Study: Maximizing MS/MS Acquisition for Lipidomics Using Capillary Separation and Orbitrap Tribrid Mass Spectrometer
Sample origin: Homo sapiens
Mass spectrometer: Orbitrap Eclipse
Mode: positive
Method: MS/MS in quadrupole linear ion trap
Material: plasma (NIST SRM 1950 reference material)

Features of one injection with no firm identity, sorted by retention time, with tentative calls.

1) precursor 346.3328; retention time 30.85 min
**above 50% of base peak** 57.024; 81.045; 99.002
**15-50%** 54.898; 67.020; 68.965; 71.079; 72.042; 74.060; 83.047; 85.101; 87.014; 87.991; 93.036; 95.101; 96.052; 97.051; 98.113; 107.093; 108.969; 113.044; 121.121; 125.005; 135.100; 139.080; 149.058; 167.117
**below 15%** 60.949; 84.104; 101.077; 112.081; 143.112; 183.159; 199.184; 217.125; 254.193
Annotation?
Not annotated.

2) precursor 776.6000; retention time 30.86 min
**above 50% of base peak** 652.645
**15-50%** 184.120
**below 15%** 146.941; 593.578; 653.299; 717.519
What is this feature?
Lipid PC 34:2 (C42H80NO8P, [M+NH4]+); chains and positions are not fixed. The selected precursor is its M+1 isotope peak.

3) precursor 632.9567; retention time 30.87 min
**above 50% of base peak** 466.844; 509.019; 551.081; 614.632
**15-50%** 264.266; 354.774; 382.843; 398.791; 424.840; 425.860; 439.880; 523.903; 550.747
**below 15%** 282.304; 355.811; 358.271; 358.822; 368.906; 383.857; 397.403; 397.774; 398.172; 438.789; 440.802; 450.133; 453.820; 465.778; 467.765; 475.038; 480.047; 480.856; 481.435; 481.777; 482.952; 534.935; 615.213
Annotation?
Likely inorganic or metal-containing ion.

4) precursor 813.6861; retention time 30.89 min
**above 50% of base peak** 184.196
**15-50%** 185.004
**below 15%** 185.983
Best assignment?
Ion formula probably C47H94N2O6P+. This ion alone may not settle the call. Much of the strong signal is not assigned to this ion.

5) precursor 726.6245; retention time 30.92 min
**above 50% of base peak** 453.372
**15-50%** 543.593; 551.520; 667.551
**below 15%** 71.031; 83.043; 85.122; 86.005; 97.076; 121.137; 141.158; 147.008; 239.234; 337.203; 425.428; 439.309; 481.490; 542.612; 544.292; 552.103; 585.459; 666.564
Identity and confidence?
Ion formula probably C43H84NO7+. This scan alone may not settle the call.

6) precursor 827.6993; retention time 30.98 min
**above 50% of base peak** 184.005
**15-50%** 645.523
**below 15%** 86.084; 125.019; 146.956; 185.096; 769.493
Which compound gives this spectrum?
Ion formula probably C48H96N2O6P+. This ion alone may not settle the call.

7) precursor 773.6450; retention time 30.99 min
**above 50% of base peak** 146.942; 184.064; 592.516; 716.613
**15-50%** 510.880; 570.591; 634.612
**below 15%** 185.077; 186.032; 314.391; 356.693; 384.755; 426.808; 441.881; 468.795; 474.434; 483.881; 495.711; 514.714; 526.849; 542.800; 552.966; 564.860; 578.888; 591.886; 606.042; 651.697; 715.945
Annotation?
Ion formula probably C44H88N2O6P+. The selected precursor is its M+2 isotope peak.

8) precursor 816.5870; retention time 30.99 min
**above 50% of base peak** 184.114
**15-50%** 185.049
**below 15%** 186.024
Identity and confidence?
Ion formula probably C46H84NNaO7P+. This ion alone may not settle the call. Much of the strong signal is not assigned to this ion.

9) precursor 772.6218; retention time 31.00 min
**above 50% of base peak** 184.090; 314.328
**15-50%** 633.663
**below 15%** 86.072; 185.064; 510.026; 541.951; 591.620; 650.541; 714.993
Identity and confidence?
Ion formula probably C44H87NO7P+. This ion alone may not settle the call.

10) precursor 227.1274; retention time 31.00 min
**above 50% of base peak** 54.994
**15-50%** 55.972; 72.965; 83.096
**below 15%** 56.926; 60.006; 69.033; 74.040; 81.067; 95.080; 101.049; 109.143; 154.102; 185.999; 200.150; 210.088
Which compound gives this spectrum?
Ion formula probably C12H19O4+. This scan alone may not settle the call. Much of the strong signal is not assigned to this ion.

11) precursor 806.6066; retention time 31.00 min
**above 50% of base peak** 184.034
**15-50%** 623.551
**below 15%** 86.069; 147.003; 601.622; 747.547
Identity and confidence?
Ion formula probably C47H85NO7P+. Much of the strong signal is not assigned to this ion.

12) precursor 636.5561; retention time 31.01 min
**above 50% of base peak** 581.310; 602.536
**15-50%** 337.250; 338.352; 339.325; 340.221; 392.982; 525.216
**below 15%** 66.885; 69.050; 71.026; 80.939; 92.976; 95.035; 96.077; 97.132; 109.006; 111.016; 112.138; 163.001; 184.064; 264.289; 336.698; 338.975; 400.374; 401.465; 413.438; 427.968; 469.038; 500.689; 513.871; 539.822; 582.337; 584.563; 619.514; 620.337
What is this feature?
Ion formula probably C39H74NO5+. This scan alone may not settle the call. Much of the strong signal is not assigned to this ion.

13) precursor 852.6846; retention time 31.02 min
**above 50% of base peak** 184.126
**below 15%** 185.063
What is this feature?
Ion formula probably C50H95NO7P+.

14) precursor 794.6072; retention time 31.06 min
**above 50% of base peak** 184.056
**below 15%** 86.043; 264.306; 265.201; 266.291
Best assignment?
Ion formula probably C46H85NO7P+. This scan alone may not settle the call.

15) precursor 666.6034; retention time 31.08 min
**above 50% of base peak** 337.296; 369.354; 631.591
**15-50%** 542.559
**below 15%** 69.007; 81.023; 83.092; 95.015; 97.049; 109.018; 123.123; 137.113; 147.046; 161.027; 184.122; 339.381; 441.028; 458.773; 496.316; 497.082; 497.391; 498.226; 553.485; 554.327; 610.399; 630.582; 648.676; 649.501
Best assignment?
Ion formula probably C41H80NO5+.

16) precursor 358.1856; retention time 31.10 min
**above 50% of base peak** 99.081 [C6H11O+]
**15-50%** 100.068
**below 15%** 54.951; 56.990; 67.026; 70.979; 72.931; 80.961; 83.099; 91.019; 95.035; 96.976; 111.074; 177.114; 226.097; 270.251; 341.197
Which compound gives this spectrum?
Ion formula probably C17H28NO7+. This scan alone may not settle the call.
